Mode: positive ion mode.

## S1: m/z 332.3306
strong (>30%): 240.268 [C16H34N+] 332.329 [C23H42N+ (precursor)] 91.054 [C7H7+]
medium (5-30%): 199.773 263.096 244.009 81.041 65.082 69.986 274.007
Identity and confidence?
[M]+ of C23H42N; a weak lead is Benzyl-dimethyl-tetradecylammonium, CCCCCCCCCCCCCC[N+](C)(C)Cc1ccccc1 or something close to it. Class: Benzene and substituted derivatives. Estimated probability 0.62. Retention time: 1974 s. Collision energy 15.
Possible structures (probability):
  Benzyl-dimethyl-tetradecylammonium, CCCCCCCCCCCCCC[N+](C)(C)Cc1ccccc1 as [M]+ (62%)
  N-benzylhexadecan-1-amine, CCCCCCCCCCCCCCCCNCc1ccccc1 as [M+H]+ (5%)
  Piptamine(antibiotic), CCCCCCCCCCCCCCCN(C)Cc1ccccc1 as [M+H]+ (4%)
  none of these (29%)

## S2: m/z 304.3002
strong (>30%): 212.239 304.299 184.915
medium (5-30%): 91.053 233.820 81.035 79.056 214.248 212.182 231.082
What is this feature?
Benzododecinium, CCCCCCCCCCCC[N+](C)(C)Cc1ccccc1 or a close isomer (C21H38N, [M]+). Some main peaks are unassigned, so the spectrum may be mixed. Retention time: 1976 s. Collision energy 15.

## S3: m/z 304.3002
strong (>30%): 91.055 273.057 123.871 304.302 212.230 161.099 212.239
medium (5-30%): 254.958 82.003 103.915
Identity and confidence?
Ion formula C21H38N+; adduct and structure open. Retention time: 1977 s. Collision energy 15.

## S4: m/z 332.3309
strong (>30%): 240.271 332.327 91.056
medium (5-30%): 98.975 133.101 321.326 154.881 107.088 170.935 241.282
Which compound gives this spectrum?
Ion formula C23H42N+; adduct and structure open. Retention time: 1994 s. Collision energy 15.

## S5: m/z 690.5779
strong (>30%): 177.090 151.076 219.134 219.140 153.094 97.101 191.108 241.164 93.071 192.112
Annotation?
By mass alone: 97.101 C7H13+, 93.071 C7H9+. Retention time: 1990 s. Collision energy 15.

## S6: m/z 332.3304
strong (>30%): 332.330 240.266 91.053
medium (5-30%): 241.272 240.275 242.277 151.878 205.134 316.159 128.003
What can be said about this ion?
Tentative composition C23H42N+. This scan alone may not settle the call. Retention time: 1984 s. Collision energy 15.

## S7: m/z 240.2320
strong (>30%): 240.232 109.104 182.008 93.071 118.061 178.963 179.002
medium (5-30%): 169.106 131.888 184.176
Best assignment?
Tentative composition C15H30NO+. The call may need more than this one scan. Some main peaks are unassigned, so the spectrum may be mixed. Retention time: 1973 s. Collision energy 15.

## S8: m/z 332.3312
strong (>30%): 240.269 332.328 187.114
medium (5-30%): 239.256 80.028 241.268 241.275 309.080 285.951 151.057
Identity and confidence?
[M]+ of C23H42N; a weak lead is Benzyl-dimethyl-tetradecylammonium, CCCCCCCCCCCCCC[N+](C)(C)Cc1ccccc1 or something close to it. Some main peaks are unassigned, so the spectrum may be mixed. Retention time: 2005 s. Collision energy 15.

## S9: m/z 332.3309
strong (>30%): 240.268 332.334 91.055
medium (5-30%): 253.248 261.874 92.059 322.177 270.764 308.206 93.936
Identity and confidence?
[M]+ of C23H42N; a weak lead is Benzyl-dimethyl-tetradecylammonium, CCCCCCCCCCCCCC[N+](C)(C)Cc1ccccc1 or something close to it. Retention time: 1994 s. Collision energy 15.

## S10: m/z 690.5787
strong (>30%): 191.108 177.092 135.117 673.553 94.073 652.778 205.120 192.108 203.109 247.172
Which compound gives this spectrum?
Mass differences fit NH3 to 673.553. By mass alone: 135.117 C10H15+. Retention time: 1979 s. Collision energy 15.

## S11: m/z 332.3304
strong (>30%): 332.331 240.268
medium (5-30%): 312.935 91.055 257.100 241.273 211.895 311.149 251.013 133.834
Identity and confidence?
[M]+ of C23H42N; a weak lead is Benzyl-dimethyl-tetradecylammonium, CCCCCCCCCCCCCC[N+](C)(C)Cc1ccccc1 or something close to it. Retention time: 1984 s. Collision energy 15.

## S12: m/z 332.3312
strong (>30%): 240.270 [C16H34N+] 91.053 [C7H7+]
medium (5-30%): 332.328 [C23H42N+ (precursor)] 295.061 131.143 240.297 145.157 301.907 126.075 290.001
Which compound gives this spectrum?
[M]+ of C23H42N; a weak lead is Benzyl-dimethyl-tetradecylammonium, CCCCCCCCCCCCCC[N+](C)(C)Cc1ccccc1 or something close to it. This scan alone may not settle the call. Estimated probability 0.58. Retention time: 2005 s. Collision energy 15.
Possible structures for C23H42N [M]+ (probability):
  Benzyl-dimethyl-tetradecylammonium, CCCCCCCCCCCCCC[N+](C)(C)Cc1ccccc1 (58%)
  benzyl-dodecyl-diethylazanium, CCCCCCCCCCCC[N+](CC)(CC)Cc1ccccc1 (3%)
  none of these (39%)

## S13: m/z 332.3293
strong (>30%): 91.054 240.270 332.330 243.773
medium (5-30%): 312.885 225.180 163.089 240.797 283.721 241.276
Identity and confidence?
[M]+ of C23H42N; a weak lead is Benzyl-dimethyl-tetradecylammonium, CCCCCCCCCCCCCC[N+](C)(C)Cc1ccccc1 or something close to it. Some main peaks are unassigned, so the spectrum may be mixed. Retention time: 2015 s. Collision energy 15.

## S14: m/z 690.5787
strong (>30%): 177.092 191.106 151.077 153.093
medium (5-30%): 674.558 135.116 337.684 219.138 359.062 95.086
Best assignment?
By mass alone: 95.086 C7H11+. Retention time: 1969 s. Collision energy 15.

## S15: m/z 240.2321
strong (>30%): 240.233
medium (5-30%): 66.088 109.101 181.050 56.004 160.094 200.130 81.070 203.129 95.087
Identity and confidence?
Tentative composition C15H30NO+. The call may need more than this one scan. Retention time: 1983 s. Collision energy 15.

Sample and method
Instrument: Waters SYNAPT G2-S
